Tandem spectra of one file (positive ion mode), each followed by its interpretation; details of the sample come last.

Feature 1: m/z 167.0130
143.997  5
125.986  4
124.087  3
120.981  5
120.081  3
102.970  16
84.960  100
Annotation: Likely inorganic or metal-containing ion. Retention time: 4.6 min.

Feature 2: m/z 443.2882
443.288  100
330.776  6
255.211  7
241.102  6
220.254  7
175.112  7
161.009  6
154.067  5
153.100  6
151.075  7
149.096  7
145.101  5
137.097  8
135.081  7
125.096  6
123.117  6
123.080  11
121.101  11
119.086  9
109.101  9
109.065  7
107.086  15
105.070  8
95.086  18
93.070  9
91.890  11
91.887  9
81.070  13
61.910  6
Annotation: Likely formula C24H40N2O4 ([M+Na]+, ion C24H40N2NaO4+). This ion alone may not settle the call. Retention time: 4.6 min.
Peak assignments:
  81.070: C6H9+
  93.070: C7H9+
  95.086: C7H11+
  105.070: C8H9+
  107.086: C8H11+
  109.065: C7H9O+
  109.101: C8H13+
  119.086: C9H11+
  121.101: C9H13+
  123.080: C8H11O+
  123.117: C9H15+
  125.096: C8H13O+
  135.081: C9H11O+
  137.097: C9H13O+
  145.101: C11H13+
  149.096: C10H13O+
  151.075: C9H11O2+
  153.100: C6H14N2NaO+
  161.009: C6H4NNaO3+•
  175.112: C12H15O+
  255.211: C19H27+
  443.288: precursor

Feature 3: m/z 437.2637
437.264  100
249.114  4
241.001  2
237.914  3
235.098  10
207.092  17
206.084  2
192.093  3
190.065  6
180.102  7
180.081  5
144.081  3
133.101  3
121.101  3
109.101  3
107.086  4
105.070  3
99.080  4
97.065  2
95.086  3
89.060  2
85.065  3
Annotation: Low-mass fragments fit 144.081 C10H10N+, 133.101 C10H13+, 121.101 C9H13+, 109.101 C8H13+, 107.086 C8H11+, 105.070 C8H9+, 99.080 C6H11O+, 97.065 C6H9O+, 95.086 C7H11+, 89.060 C4H9O2+, 85.065 C5H9O+. No formula scored well. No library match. Retention time: 4.6 min.

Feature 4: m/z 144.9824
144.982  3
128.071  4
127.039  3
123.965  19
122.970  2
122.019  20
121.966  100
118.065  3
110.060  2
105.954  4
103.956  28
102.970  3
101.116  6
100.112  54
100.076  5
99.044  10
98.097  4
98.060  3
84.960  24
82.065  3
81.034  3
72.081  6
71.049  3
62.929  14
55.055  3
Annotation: Likely inorganic or metal-containing ion. This scan alone may not settle the call. Retention time: 4.6 min.

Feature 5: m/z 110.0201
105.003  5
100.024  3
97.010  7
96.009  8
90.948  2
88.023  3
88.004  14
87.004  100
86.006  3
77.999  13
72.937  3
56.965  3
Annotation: Probably not a sample metabolite as such: magnesium adduct ion, MgC2H4N3O+. This scan alone may not settle the call. Retention time: 4.6 min.

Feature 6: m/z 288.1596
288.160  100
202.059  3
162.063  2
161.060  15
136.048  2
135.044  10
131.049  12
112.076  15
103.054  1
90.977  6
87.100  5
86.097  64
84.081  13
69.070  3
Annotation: [M+H]+ of C17H21NO3; a weak lead is Piperanine, O=C(C=CCCc1ccc2c(c1)OCO2)N1CCCCC1 or something close to it. Retention time: 4.6 min.
Peak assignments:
  69.070: C5H9+
  84.081: C5H10N+
  86.097: C5H12N+
  112.076: C6H10NO+
  131.049: C9H7O+
  135.044: C8H7O2+
  161.060: C10H9O2+
  288.160: precursor

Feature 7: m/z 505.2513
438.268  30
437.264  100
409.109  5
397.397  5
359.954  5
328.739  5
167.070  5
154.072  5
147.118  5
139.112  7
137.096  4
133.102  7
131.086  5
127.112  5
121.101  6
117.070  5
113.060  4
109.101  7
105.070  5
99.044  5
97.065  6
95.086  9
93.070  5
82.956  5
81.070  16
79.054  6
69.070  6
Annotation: Low-mass fragments fit 147.118 C11H15+, 139.112 C9H15O+, 133.102 C10H13+, 131.086 C10H11+, 121.101 C9H13+, 117.070 C9H9+, 109.101 C8H13+, 105.070 C8H9+, 99.044 C5H7O2+, 97.065 C6H9O+, 95.086 C7H11+, 93.070 C7H9+, 81.070 C6H9+, 79.054 C6H7+, 69.070 C5H9+. No formula scored well. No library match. Retention time: 4.6 min.

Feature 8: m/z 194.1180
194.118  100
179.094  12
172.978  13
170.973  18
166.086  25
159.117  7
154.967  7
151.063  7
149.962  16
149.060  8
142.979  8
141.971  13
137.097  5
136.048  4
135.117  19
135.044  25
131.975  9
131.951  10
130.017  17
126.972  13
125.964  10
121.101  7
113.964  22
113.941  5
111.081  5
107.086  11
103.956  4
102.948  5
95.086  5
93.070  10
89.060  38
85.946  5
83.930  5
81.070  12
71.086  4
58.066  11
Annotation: Tentative composition C11H16NO2+. Retention time: 4.6 min.
Possible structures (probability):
  (4-carboxyphenyl)methyl-trimethylazanium, C[N+](C)(C)Cc1ccc(C(=O)O)cc1 as [M]+ (0.28)
  1,3-Benzodioxolylbutanamine, CCC(N)Cc1ccc2c(c1)OCO2 as [M+H]+ (0.08)
  something else (0.64)
Peak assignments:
  58.066: C3H8N+
  71.086: C5H11+
  81.070: C6H9+
  93.070: C7H9+
  95.086: C7H11+ (loss of C4H5NO2)
  107.086: C8H11+ (loss of C3H5NO2)
  111.081: C7H11O+ (loss of C4H5NO)
  121.101: C9H13+ (loss of C2H3NO2)
  135.044: C8H7O2+ (loss of C3H9N)
  135.117: C10H15+ (loss of CHNO2)
  137.097: C9H13O+ (loss of C2H3NO)
  149.060: C9H9O2+ (loss of C2H7N)
  151.063: C8H9NO2+•
  166.086: C9H12NO2+ (loss of C2H4)
  179.094: C10H13NO2+•
  194.118: precursor

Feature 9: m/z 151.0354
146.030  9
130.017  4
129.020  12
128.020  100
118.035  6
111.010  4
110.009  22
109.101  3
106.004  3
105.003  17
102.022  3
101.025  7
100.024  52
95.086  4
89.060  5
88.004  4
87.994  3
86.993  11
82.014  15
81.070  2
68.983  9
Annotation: Probably not a sample metabolite as such: magnesium adduct ion, MgC5H7N2O2+. Retention time: 4.7 min.

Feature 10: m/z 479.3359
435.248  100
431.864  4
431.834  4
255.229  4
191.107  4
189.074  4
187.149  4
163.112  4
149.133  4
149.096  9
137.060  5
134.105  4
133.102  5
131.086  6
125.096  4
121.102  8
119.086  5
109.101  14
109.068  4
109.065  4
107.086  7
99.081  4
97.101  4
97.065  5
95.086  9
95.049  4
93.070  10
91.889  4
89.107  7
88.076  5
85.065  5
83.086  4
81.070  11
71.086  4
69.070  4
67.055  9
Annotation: Low-mass fragments fit 149.096 C10H13O+, 137.060 C8H9O2+, 133.102 C10H13+, 131.086 C10H11+, 121.102 C9H13+, 109.101 C8H13+, 107.086 C8H11+, 97.065 C6H9O+, 95.086 C7H11+, 93.070 C7H9+, 89.107 C4H13N2+, 88.076 C4H10NO+, 85.065 C5H9O+, 81.070 C6H9+, 67.055 C5H7+. No formula scored well. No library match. Retention time: 4.7 min.

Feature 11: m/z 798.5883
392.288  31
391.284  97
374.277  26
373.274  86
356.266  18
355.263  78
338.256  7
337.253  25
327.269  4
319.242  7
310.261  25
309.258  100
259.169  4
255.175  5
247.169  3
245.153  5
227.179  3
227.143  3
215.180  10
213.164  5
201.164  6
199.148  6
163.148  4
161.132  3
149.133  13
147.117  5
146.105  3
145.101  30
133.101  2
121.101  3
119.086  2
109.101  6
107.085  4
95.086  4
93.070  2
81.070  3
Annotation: [2M+NH4]+ of C24H38O4; probably 12-Ketolithocholic acid, CC(CCC(=O)O)C1CCC2C3CCC4CC(O)CCC4(C)C3CC(=O)C12C or a near isomer. This ion alone may not settle the call. Retention time: 4.7 min.
Peak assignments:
  109.101: C8H13+
  145.101: C11H13+
  147.117: C11H15+
  149.133: C11H17+
  199.148: C15H19+
  201.164: C15H21+
  213.164: C16H21+
  215.180: C16H23+
  245.153: C16H21O2+
  255.175: C18H23O+
  259.169: C17H23O2+
  309.258: C23H33+
  319.242: C24H31+
  327.269: C23H35O+
  337.253: C24H33O+
  355.263: C24H35O2+
  373.274: C24H37O3+
  391.284: C24H39O4+

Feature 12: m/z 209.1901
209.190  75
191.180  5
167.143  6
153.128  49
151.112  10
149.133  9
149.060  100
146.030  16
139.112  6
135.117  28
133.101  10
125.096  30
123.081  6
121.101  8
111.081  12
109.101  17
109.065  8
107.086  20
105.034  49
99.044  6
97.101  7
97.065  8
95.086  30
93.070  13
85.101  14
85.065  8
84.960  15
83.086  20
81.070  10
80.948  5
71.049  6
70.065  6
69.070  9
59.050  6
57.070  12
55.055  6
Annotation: Composition C14H25O+; not identified further. Retention time: 4.7 min.
Possible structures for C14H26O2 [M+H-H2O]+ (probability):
  2,4,7,9-Tetramethyl-5-decyne-4,7-diol, CC(C)CC(C)(O)C#CC(C)(O)CC(C)C (0.30)
  something else (0.70)
Peak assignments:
  55.055: C4H7+
  57.070: C4H9+
  59.050: C3H7O+
  69.070: C5H9+
  71.049: C4H7O+
  81.070: C6H9+
  83.086: C6H11+
  85.065: C5H9O+
  85.101: C6H13+
  93.070: C7H9+
  95.086: C7H11+
  97.065: C6H9O+
  97.101: C7H13+
  107.086: C8H11+
  109.065: C7H9O+
  109.101: C8H13+
  111.081: C7H11O+ (loss of C7H14)
  121.101: C9H13+ (loss of C5H12O)
  123.081: C8H11O+ (loss of C6H14)
  125.096: C8H13O+ (loss of C6H12)
  135.117: C10H15+ (loss of C4H10O)
  139.112: C9H15O+ (loss of C5H10)
  149.133: C11H17+ (loss of C3H8O)
  151.112: C10H15O+ (loss of C4H10)
  153.128: C10H17O+ (loss of C4H8)
  167.143: C11H19O+ (loss of C3H6)
  191.180: C14H23+ (loss of H2O)
  209.190: precursor

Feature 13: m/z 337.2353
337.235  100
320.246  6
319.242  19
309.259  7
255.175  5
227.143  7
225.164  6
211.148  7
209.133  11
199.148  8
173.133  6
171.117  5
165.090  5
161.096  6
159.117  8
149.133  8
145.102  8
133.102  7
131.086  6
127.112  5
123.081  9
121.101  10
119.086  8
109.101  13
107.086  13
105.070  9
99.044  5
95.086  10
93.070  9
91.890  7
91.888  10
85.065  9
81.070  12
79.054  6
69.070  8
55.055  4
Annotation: Tentative composition C18H34NaO4+. This scan alone may not settle the call. Retention time: 4.7 min.
Peak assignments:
  55.055: C4H7+
  69.070: C5H9+
  79.054: C6H7+
  81.070: C6H9+
  85.065: C5H9O+
  93.070: C7H9+
  95.086: C7H11+
  99.044: C5H7O2+
  105.070: C8H9+
  107.086: C8H11+
  109.101: C8H13+
  119.086: C9H11+
  121.101: C9H13+
  123.081: C8H11O+
  127.112: C8H15O+
  131.086: C10H11+
  133.102: C10H13+
  145.102: C11H13+
  149.133: C11H17+
  159.117: C12H15+
  161.096: C11H13O+
  165.090: C10H13O2+
  171.117: C13H15+
  173.133: C13H17+
  199.148: C15H19+
  337.235: precursor

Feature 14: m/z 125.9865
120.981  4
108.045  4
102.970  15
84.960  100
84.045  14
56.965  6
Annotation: Probably not a sample metabolite as such: calcium adduct ion, CaC3H4NO2+. Retention time: 4.7 min.

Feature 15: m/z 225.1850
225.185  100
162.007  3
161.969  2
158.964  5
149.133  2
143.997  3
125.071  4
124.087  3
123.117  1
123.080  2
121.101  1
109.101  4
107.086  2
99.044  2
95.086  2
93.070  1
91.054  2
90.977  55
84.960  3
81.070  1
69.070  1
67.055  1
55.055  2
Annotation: Tentative composition C14H25O2+. This scan alone may not settle the call. Retention time: 4.7 min.

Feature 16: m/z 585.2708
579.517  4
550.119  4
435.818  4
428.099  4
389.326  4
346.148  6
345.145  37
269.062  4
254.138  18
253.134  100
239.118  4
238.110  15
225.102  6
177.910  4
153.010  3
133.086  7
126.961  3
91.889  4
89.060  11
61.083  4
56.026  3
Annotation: Likely formula C33H36N4O6 ([M+H]+, ion C33H37N4O6+). Retention time: 4.8 min.
Possible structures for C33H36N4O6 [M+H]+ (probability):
  C=CC1=C(C)C(=Cc2[nH]c(Cc3[nH]c(C=C4NC(=O)C(C)=C4CCC(=O)O)c(CCC(=O)O)c3C)c(C)c2C=C)NC1=O (0.14)
  C=CC1=C(C)C(=O)NC1=Cc1[nH]c(Cc2[nH]c(C=C3NC(=O)C(C)=C3CCC(=O)O)c(CCC(=O)O)c2C)c(C=C)c1C (0.07)
  C=C=c1c(C)c(O)[nH]c1=Cc1[nH]c(Cc2[nH]c(C=c3[nH]c(O)c(C)c3=CCC(=O)O)c(CCC(=O)O)c2C)c(C)c1C=C (0.04)
  something else (0.75)
Peak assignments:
  225.102: C14H13N2O+
  238.110: C15H14N2O+•
  239.118: C15H15N2O+
  253.134: C16H17N2O+
  345.145: C18H21N2O5+
